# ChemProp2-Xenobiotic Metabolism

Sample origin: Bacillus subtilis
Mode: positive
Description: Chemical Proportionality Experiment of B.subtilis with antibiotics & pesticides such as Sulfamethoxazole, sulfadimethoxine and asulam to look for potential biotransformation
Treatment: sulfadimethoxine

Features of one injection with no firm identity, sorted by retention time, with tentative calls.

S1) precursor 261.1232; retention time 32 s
70.066 100 C4H8N+
136.076 72 C8H10NO+
107.050 32 C7H7O+
261.124 32 C14H17N2O3+ (precursor)
98.061 22 C5H8NO+
146.060 13 C9H8NO+
120.081 13 C8H10N+
155.082 13 C7H11N2O2+
207.964 12
85.040 9 C3H5N2O+
232.995 9
181.097 9 C9H13N2O2+ loss of C5H4O
189.954 8
154.074 6
What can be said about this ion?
cyclo(tyrosyl-prolyl), O=C1NC(Cc2ccc(O)cc2)C(=O)N2CCCC12 or a close isomer (C14H16N2O3, [M+H]+). Likely class: Carboxylic acids and derivatives. A better scan would help confirm this. Confidence 0.91.
Ranked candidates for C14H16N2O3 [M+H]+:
  cyclo(tyrosyl-prolyl), O=C1NC(Cc2ccc(O)cc2)C(=O)N2CCCC12 (91%)
  something else (9%)

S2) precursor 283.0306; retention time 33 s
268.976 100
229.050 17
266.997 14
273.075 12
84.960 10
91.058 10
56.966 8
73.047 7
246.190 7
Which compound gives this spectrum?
Likely inorganic or metal-containing ion. Confidence 0.80.

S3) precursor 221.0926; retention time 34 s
107.050 100 C7H7O+
136.076 27 C8H10NO+ loss of C3H3NO2
115.051 17 C4H7N2O2+
91.058 13
193.097 7 C10H13N2O2+ loss of CO
73.048 7
221.089 6
175.087 5 C10H11N2O+ loss of CH2O2
147.044 5 C9H7O2+ loss of C2H6N2O
148.076 3
198.024 2
158.060 2
Which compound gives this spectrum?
[M+H]+ of C11H12N2O3; probably O=C1CNC(=O)C(Cc2ccc(O)cc2)N1 or a near isomer. Likely class: Carboxylic acids and derivatives. Confidence 0.72.
Ranked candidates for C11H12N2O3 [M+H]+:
  O=C1CNC(=O)C(Cc2ccc(O)cc2)N1 (72%)
  5-[(4-hydroxyphenyl)methyl]-1,3-diazinane-2,4-dione, O=C1NCC(Cc2ccc(O)cc2)C(=O)N1 (3%)
  something else (25%)

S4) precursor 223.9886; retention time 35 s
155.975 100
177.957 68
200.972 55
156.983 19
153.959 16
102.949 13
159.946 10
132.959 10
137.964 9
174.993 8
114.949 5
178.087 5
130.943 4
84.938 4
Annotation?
Likely inorganic or metal-containing ion. Confidence 0.80.

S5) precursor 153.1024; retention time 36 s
153.102 100 C8H13N2O+ (precursor)
68.050 4 C4H6N+ loss of C4H7NO
111.969 3
85.077 3 C4H9N2+ loss of C4H4O
129.979 3
70.942 3
126.055 3
125.071 3 C6H9N2O+ loss of C2H4
135.092 2 C8H11N2+ loss of H2O
97.076 2 C5H9N2+ loss of C3H4O
111.056 2 C5H7N2O+ loss of C3H6
69.034 2 C4H5O+ loss of C4H8N2
110.097 2 C7H12N+ loss of HNCO
111.092 2 C6H11N2+ loss of C2H2O
Best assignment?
Likely formula C8H12N2O ([M+H]+, ion C8H13N2O+). Confidence 0.79.

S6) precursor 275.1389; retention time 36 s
70.066 100 C4H8N+
188.071 37 C11H10NO2+ loss of C4H9NO
257.128 20 C15H17N2O2+ loss of H2O
162.055 19 C9H8NO2+
178.074 16 C9H10N2O2+•
275.138 16 C15H19N2O3+ (precursor)
160.076 15 C10H10NO+
257.092 7
86.061 6 C4H8NO+
118.066 5 C8H8N+
134.060 4 C8H8NO+
136.076 4
195.076 3
247.010 3
Identity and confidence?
Best ion formula, uncertain: C15H19N2O3+. Confidence 0.71.

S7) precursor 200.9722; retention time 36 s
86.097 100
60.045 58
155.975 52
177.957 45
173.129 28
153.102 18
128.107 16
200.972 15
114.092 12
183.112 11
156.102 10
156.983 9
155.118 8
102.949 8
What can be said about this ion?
Likely inorganic or metal-containing ion. A better scan would help confirm this. Confidence 0.78.

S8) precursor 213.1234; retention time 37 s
72.081 100 C4H10N+
213.123 38 C10H17N2O3+ (precursor)
114.055 15 C5H8NO2+ loss of C5H9NO
140.107 11 C8H14NO+ loss of C2H3NO2
86.061 10 C4H8NO+
100.076 9 C5H10NO+
167.118 6 C9H15N2O+ loss of CH2O2
55.055 5 C4H7+
84.081 2
195.113 2
Identity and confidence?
Likely formula C10H16N2O3 ([M+H]+, ion C10H17N2O3+). Likely class: Carboxylic acids and derivatives. Confidence 0.76.
Ranked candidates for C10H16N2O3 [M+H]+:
  CC(C)C1NC(=O)C2C(O)CCN2C1=O (18%)
  staphyloamide B, CC(C)C1NC(=O)C2(O)CCCN2C1=O (11%)
  CC(C)C1NC(=O)C2CC(O)CN2C1=O (10%)
  something else (61%)

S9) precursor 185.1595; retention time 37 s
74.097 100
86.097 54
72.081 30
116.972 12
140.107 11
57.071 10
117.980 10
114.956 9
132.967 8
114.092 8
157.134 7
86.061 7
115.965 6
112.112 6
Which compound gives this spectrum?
No annotation.

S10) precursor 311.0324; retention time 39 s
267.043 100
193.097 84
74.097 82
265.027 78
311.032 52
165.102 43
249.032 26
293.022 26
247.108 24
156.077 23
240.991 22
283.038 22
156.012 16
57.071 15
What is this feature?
Mass differences fit H2O to 293.022, CO to 283.038, CO2 to 267.043, CH2O2 to 265.027.

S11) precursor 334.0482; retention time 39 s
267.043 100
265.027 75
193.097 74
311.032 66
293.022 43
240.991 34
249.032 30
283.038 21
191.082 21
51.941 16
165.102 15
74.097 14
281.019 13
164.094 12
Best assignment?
Likely metal adduct ion. Confidence 0.54.

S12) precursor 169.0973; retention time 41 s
169.097 100 C8H13N2O2+ (precursor)
70.066 80 C4H8N+ loss of C4H5NO2
98.060 23 C5H8NO+ loss of C3H5NO
86.097 18 C5H12N+ loss of C3HNO2
56.050 18 C3H6N+
141.102 16 C7H13N2O+ loss of CO
72.045 12 C3H6NO+ loss of C5H7NO
113.108 12 C6H13N2+ loss of C2O2
58.066 11 C3H8N+
141.139 10
72.081 5 C4H10N+ loss of C4H3NO2
141.066 5 C6H9N2O2+ loss of C2H4
85.077 5 C4H9N2+ loss of C4H4O2
114.092 4 C6H12NO+ loss of C2HNO
Which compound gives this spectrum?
Likely formula C8H12N2O2 ([M+H]+, ion C8H13N2O2+). Confidence 0.85.
Ranked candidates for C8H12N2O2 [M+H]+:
  Cyclo(-Ala-Pro), CC1N=C(O)C2CCCN2C1=O (18%)
  something else (82%)

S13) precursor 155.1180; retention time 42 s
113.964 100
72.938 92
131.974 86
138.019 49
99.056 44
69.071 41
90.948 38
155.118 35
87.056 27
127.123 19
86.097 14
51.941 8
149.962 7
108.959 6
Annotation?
Composition C8H15N2O+; not identified further. A better scan would help confirm this. Much of the strong signal is not assigned to this ion.

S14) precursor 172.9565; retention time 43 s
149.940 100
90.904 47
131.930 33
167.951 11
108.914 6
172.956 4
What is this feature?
Likely inorganic or metal-containing ion. Confidence 0.80.

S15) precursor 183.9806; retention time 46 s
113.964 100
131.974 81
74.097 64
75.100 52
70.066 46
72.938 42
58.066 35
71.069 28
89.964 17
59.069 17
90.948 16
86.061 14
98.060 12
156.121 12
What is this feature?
No confident match or formula.

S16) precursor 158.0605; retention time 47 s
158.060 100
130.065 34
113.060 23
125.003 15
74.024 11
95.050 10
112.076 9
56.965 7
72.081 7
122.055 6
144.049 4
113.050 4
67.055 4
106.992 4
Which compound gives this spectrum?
Best ion formula, uncertain: C10H8NO+.

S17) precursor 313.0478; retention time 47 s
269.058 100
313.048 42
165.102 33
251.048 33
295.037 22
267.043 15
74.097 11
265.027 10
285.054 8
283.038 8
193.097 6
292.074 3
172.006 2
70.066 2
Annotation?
Mass differences fit H2O to 295.037, CO2 to 269.058, CH2O2 to 267.043.

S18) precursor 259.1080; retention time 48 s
70.066 100 C4H8N+
231.113 69 C13H15N2O2+ loss of CO
259.108 42 C14H15N2O3+ (precursor)
146.060 30 C9H8NO+
162.055 28 C9H8NO2+ loss of C5H7NO
134.060 24 C8H8NO+
125.071 17 C6H9N2O+
241.097 10 C14H13N2O2+ loss of H2O
107.050 10 C7H7O+
137.071 10 C7H9N2O+
213.102 5 C13H13N2O+ loss of CH2O2
86.061 5 C4H8NO+
97.077 5 C5H9N2+
186.092 4
Identity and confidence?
Likely formula C14H14N2O3 ([M+H]+, ion C14H15N2O3+). Confidence 0.80.
Ranked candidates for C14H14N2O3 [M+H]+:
  O=C1NC(=Cc2ccc(O)cc2)C(=O)N2CCCC12 (in silico) (13%)
  O=C1C(=Cc2ccccc2)NC(=O)C2(O)CCCN12 (3%)
  something else (84%)

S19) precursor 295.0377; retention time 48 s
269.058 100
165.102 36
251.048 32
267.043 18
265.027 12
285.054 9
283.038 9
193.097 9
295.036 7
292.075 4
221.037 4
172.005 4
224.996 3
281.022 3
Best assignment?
Mass differences fit CO to 267.043, CH2O to 265.027, CO2 to 251.048.

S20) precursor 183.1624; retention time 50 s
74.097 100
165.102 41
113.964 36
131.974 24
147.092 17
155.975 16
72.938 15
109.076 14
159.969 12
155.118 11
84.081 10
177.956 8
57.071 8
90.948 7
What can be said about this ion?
By mass alone: 109.076 C6H9N2+, 84.081 C5H10N+.

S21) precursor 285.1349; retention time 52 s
110.072 100 C5H8N3+
285.135 87 C15H17N4O2+ (precursor)
212.118 37 C13H14N3+ loss of C2H3NO2
120.081 23 C8H10N+
166.061 20 C7H8N3O2+
257.140 20 C14H17N4O+ loss of CO
268.108 12 C15H14N3O2+ loss of NH3
82.053 8
83.061 8 C4H7N2+
138.066 4
240.114 3
224.119 3
81.045 2
130.065 2
Identity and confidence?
[M+H]+ of C15H16N4O2; probably CYCLO(-HIS-PHE), O=C1NC(Cc2cnc[nH]2)C(=O)NC1Cc1ccccc1 or a near isomer. Likely class: Carboxylic acids and derivatives. Confidence 0.71.
Ranked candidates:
  CYCLO(-HIS-PHE), O=C1NC(Cc2cnc[nH]2)C(=O)NC1Cc1ccccc1 as [M+H]+ (71%)
  Phe-his, NC(Cc1ccccc1)C(=O)NC(Cc1cnc[nH]1)C(=O)O as [M+H-H2O]+ (9%)
  something else (20%)

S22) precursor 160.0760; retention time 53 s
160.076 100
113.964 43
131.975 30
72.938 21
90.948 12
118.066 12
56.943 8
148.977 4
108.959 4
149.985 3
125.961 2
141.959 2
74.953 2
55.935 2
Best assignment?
Composition C10H10NO+; not identified further. A better scan would help confirm this.

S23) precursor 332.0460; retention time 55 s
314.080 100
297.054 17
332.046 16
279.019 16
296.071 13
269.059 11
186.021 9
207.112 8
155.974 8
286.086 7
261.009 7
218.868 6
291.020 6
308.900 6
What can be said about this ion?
Likely iron adduct ion: FeC14H16N2O4+. Confidence 0.54.

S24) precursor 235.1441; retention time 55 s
136.076 100 C8H10NO+ loss of C5H9NO
72.081 65 C4H10N+
98.061 26 C5H8NO+
235.144 13 C13H19N2O2+ (precursor)
57.071 9 C4H9+
119.049 7 C8H7O+
70.066 7 C4H8N+
179.107 6 C11H15O2+ loss of C2H4N2
218.118 5 C13H16NO2+ loss of NH3
91.055 5 C7H7+
190.123 4 C12H16NO+ loss of CH3NO
113.964 2
192.112 2
99.948 2
Best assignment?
Likely formula C13H18N2O2 ([M+H]+, ion C13H19N2O2+). Likely class: Carboxylic acids and derivatives. Confidence 0.88.
Ranked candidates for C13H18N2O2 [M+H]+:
  2-amino-3-(4-hydroxyphenyl)-1-pyrrolidin-1-ylpropan-1-one, NC(Cc1ccc(O)cc1)C(=O)N1CCCC1 (50%)
  something else (50%)

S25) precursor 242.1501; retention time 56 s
197.128 100 C10H17N2O2+ loss of CH3NO
86.097 95 C5H12N+
84.045 51 C4H6NO+
129.066 42 C5H9N2O2+
225.123 42 C11H17N2O3+ loss of NH3
69.071 9 C5H9+
169.134 5 C9H17N2O+ loss of C2H3NO2
Annotation?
[M+H]+ of C11H19N3O3; a weak lead is CC(C)CC1NC(=O)C(CCC(N)=O)NC1=O or something close to it. Likely class: Carboxylic acids and derivatives. Confidence 0.64.
Ranked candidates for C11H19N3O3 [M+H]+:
  CC(C)CC1NC(=O)C(CCC(N)=O)NC1=O (64%)
  3-(5-butan-2-yl-3,6-dioxopiperazin-2-yl)propanamide, CCC(C)C1NC(=O)C(CCC(N)=O)NC1=O (in silico) (3%)
  something else (33%)

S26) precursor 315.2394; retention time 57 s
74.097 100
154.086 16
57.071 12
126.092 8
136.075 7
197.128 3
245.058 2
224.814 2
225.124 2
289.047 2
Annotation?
By mass alone: 154.086 C8H12NO2+, 126.092 C7H12NO+.

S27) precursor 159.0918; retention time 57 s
159.092 100 C10H11N2+ (precursor)
132.081 65 C9H10N+ loss of HCN
130.065 14 C9H8N+ loss of CH3N
142.065 10 C10H8N+ loss of NH3
55.935 7
146.961 5
128.951 4
117.058 3
153.956 3
115.055 3
135.946 2
72.938 2
118.066 2
131.069 2
Best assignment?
Likely formula C10H10N2 ([M+H]+, ion C10H11N2+). Confidence 0.80.
Ranked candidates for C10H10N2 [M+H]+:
  1,2,3,4-tetrahydropyrrolo[2,3-b]indole, c1ccc2c3c([nH]c2c1)NCC3 (15%)
  something else (85%)

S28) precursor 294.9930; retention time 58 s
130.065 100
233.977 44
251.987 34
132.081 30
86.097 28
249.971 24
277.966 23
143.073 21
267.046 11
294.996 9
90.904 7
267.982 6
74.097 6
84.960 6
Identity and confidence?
Mass differences fit NH3 to 277.966, HNCO to 251.987, CH3NO to 249.971. By mass alone: 86.097 C5H12N+, 74.097 C4H12N+. Often a marker: 86.097 (leucine or isoleucine immonium); isomers are possible.

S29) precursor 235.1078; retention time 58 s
120.081 100 C8H10N+
207.113 31 C11H15N2O2+ loss of CO
60.045 24 C2H6NO+
162.091 18 C10H12NO+ loss of C2H3NO2
235.108 17 C12H15N2O3+ (precursor)
87.056 10 C3H7N2O+
144.081 8 C10H10N+ loss of C2H5NO3
91.055 6 C7H7+
189.102 4 C11H13N2O+ loss of CH2O2
160.076 4 C10H10NO+ loss of C2H5NO2
187.087 2
Annotation?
[M+H]+ of C12H14N2O3; a weak lead is CYCLO(-PHE-SER), O=C1NC(Cc2ccccc2)C(=O)NC1CO or something close to it. Likely class: Carboxylic acids and derivatives. Confidence 0.63.
Ranked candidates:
  CYCLO(-PHE-SER), O=C1NC(Cc2ccccc2)C(=O)NC1CO as [M+H]+ (63%)
  Ser-phe, NC(CO)C(=O)NC(Cc1ccccc1)C(=O)O as [M+H-H2O]+ (6%)
  something else (31%)
